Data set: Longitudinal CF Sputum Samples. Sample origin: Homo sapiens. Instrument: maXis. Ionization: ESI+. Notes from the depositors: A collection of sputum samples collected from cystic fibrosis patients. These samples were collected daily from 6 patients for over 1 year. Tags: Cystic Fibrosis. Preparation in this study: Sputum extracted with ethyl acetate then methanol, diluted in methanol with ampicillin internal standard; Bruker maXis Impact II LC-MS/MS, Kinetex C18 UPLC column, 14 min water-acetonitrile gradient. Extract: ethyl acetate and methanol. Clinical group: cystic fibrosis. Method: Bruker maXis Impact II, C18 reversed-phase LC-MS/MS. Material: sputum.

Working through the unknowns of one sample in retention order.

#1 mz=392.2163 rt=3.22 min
86.0951		38 C5H12N+
104.0535		24
115.0850		26 C5H11N2O+
120.0794		100 C8H10N+
127.0866		64 C6H11N2O+
136.0760		66 C8H10NO+
215.1375		22 C10H19N2O3+
225.1684		24
229.1553		41 C11H21N2O3+
230.1609		23
-> [M+H]+ of C20H29N3O5; a weak lead is Tyr-Ile-Pro, CCC(C)C(NC(=O)C(N)Cc1ccc(O)cc1)C(=O)N1CCCC1C(=O)O or something close to it. Likely class: Carboxylic acids and derivatives. This scan alone may not settle the call.
Chance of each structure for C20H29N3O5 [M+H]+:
Tyr-Ile-Pro, CCC(C)C(NC(=O)C(N)Cc1ccc(O)cc1)C(=O)N1CCCC1C(=O)O: 0.12
Leu-Tyr-Pro, CC(C)CC(N)C(=O)NC(Cc1ccc(O)cc1)C(=O)N1CCCC1C(=O)O: 0.09
Tyr-Leu-Pro, CC(C)CC(NC(=O)C(N)Cc1ccc(O)cc1)C(=O)N1CCCC1C(=O)O: 0.06
Ile-Tyr-Pro, CCC(C)C(N)C(=O)NC(Cc1ccc(O)cc1)C(=O)N1CCCC1C(=O)O: 0.03
other: 0.70

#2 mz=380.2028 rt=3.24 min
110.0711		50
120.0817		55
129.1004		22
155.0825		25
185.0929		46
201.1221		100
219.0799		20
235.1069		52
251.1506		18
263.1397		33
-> Ion formula probably C20H30NO6+. This spectrum alone may not be enough to confirm it.

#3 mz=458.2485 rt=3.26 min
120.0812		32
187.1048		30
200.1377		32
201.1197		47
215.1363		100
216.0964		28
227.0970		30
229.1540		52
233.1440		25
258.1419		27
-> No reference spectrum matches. No formula scored well. Fragments with one fitting formula: 120.0812 C8H10N+. Often a marker: 120.0812 (phenylalanine immonium); isomers are possible.
